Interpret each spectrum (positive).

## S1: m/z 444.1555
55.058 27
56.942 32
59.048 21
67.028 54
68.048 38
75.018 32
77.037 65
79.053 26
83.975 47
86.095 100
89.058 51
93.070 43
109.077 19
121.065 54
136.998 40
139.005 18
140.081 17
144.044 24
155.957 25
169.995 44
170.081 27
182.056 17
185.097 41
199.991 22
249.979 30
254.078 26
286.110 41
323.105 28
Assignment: Low-mass fragments fit 89.058 C4H9O2+, 86.095 C5H12N+, 67.028 C3H3N2+. Possible markers: 89.058 (polyethylene glycol unit), 86.095 (leucine or isoleucine immonium). Candidate ion formulas, none certain: C22H26N3O5S+ (86% of fragment height). It comes off at 85 s.

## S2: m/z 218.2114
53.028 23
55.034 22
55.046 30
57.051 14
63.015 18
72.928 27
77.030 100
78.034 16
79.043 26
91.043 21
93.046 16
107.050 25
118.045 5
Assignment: Tentative composition C12H28NO2+. This scan alone may not settle the call. Much of the strong signal is not assigned to this ion. It comes off at 81 s.

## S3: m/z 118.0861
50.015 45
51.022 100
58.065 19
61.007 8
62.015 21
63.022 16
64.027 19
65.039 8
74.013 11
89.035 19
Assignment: Precursor loses C2H4O2 to 58.065. Tentative composition C5H12NO2+. Likely class: Carboxylic acids and derivatives. Confidence 0.67. It comes off at 84 s.

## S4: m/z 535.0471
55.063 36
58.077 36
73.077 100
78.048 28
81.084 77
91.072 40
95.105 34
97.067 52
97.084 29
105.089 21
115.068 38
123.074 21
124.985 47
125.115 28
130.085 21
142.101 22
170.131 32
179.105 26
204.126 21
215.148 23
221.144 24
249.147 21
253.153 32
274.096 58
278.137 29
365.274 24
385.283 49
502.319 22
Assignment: Low-mass fragments fit 105.089 C5H13O2+, 73.077 C3H9N2+. It comes off at 98 s.

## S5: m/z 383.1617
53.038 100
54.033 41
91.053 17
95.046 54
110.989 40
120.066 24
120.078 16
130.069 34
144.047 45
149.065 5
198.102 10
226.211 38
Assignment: Low-mass fragments fit 54.033 C3H4N+. Candidate ion formulas, none certain: C18H27N2O5S+ (88% of fragment height). It comes off at 87 s.

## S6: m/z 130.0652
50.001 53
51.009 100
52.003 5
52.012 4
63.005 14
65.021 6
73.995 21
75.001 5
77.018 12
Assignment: Likely Quinoline, c1ccc2ncccc2c1 (C9H7N, [M+H]+). Confidence 0.74. It comes off at 77 s.
Chance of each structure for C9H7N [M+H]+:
- Quinoline, c1ccc2ncccc2c1 (0.74)
- Isoquinoline, c1ccc2cnccc2c1 (0.06)
- not listed (0.20)

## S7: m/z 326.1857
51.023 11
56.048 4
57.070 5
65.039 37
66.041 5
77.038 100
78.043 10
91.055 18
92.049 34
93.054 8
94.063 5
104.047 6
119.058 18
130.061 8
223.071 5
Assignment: Assigned ions: 77.038 C6H5+, 65.039 C5H5+. Ion C19H24N3O2+, likely [M+H]+ of C19H23N3O2; structure open. Confidence 0.86. It comes off at 89 s.

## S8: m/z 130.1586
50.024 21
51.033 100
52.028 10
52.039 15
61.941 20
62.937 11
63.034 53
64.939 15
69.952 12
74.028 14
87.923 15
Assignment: Tentative composition C8H20N+. Much of the strong signal is not assigned to this ion. It comes off at 95 s.

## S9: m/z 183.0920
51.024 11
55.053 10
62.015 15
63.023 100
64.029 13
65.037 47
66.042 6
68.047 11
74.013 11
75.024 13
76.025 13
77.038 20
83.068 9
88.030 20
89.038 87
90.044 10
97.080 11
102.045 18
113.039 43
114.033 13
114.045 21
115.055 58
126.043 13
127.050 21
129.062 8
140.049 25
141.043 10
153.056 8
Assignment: [M+H]+ of C12H10N2; best candidate, uncertain: Harman, Cc1nccc2c1[nH]c1ccccc12. Confidence 0.53. It comes off at 67 s.
Chance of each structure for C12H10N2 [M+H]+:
- Harman, Cc1nccc2c1[nH]c1ccccc12 (0.53)
- Marinoquinoline A, Cc1nc2ccccc2c2cc[nH]c12 (0.03)
- not listed (0.44)

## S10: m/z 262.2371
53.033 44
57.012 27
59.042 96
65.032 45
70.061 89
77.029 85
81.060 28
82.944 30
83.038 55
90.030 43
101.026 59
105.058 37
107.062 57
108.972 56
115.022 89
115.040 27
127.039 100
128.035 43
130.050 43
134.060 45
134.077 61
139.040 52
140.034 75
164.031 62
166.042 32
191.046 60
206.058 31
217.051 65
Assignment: Composition C14H32NO3+; not identified further. This scan alone may not settle the call. Much of the strong signal is not assigned to this ion. It comes off at 84 s.

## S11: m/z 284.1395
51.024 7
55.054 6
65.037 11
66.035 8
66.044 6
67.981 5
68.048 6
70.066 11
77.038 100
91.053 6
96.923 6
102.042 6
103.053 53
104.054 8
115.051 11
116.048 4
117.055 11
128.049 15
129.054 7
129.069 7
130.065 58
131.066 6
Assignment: Main product ions: 130.065 C9H8N+, 77.038 C6H5+. [M+H]+ of C16H17N3O2; probably cyclo(L-Trp-L-Pro), O=C1NC(Cc2c[nH]c3ccccc23)C(=O)N2CCCC12 or a near isomer. Confidence 0.79. It comes off at 80 s.
Chance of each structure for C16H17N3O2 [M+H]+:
- cyclo(L-Trp-L-Pro), O=C1NC(Cc2c[nH]c3ccccc23)C(=O)N2CCCC12 (0.79)
- not listed (0.21)

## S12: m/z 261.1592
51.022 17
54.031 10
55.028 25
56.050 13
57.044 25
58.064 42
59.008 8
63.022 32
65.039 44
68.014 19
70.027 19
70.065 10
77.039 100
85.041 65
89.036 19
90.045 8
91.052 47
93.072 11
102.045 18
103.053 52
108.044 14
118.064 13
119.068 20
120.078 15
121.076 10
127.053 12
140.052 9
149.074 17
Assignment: Ion C15H21N2O2+, likely [M+H]+ of C15H20N2O2; structure open. This scan alone may not settle the call. Confidence 0.73. It comes off at 88 s.

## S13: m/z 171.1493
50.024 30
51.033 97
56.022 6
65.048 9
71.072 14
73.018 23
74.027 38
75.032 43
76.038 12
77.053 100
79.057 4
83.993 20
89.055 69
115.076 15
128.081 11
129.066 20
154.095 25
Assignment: Composition C9H19N2O+; not identified further. This scan alone may not settle the call. Much of the strong signal is not assigned to this ion. It comes off at 95 s.

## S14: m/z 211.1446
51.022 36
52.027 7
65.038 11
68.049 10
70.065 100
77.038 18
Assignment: [M+H]+ of C11H18N2O2; a weak lead is Cyclo(proline-leucine), CC(C)CC1NC(=O)C2CCCN2C1=O or something close to it. Likely class: Carboxylic acids and derivatives. Confidence 0.51. It comes off at 68 s.
Chance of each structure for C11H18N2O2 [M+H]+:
- Cyclo(proline-leucine), CC(C)CC1NC(=O)C2CCCN2C1=O (0.51)
- not listed (0.49)

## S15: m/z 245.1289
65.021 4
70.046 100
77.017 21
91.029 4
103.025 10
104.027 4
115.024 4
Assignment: Tentative composition C14H17N2O2+. This scan alone may not settle the call. Much of the strong signal is not assigned to this ion. It comes off at 76 s.

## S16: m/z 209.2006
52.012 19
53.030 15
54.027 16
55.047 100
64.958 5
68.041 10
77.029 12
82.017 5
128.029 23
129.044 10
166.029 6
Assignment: Tentative composition C13H25N2+. This scan alone may not settle the call. Much of the strong signal is not assigned to this ion. It comes off at 91 s.

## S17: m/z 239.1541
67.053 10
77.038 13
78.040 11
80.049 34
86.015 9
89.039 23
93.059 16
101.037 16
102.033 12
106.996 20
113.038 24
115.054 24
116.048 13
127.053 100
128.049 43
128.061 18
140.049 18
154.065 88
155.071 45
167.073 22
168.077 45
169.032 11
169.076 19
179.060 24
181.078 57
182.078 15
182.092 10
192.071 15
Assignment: Tentative composition C16H19N2+. Confidence 0.61. It comes off at 97 s.

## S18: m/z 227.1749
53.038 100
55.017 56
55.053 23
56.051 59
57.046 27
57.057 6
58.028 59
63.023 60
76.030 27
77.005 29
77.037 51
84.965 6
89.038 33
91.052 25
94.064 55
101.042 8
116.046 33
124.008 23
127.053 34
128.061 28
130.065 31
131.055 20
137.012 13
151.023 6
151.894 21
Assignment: Ion C12H23N2O2+, likely [M+H]+ of C12H22N2O2; structure open. This scan alone may not settle the call. Confidence 0.71. It comes off at 87 s.
Chance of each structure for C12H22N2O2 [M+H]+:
- 1-N,2-N-bis(prop-2-enoxy)cyclohexane-1,2-diamine, C=CCONC1CCCCC1NOCC=C (0.27)
- 1-(2-aminoethylamino)-2-cyclooct-2-yn-1-yloxyethanol, NCCNC(O)COC1C#CCCCCC1 (0.03)
- not listed (0.70)

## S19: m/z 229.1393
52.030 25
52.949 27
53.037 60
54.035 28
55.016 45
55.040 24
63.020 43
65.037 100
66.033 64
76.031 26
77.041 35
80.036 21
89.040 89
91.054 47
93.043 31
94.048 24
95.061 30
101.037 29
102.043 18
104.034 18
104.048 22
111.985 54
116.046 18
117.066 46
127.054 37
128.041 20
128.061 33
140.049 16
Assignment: Low-mass fragments fit 95.061 C5H7N2+, 54.035 C3H4N+. It comes off at 83 s.

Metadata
Organism or sample type: Antarctic bacteria
Mass spectrometer: Agilent QTOF
Title: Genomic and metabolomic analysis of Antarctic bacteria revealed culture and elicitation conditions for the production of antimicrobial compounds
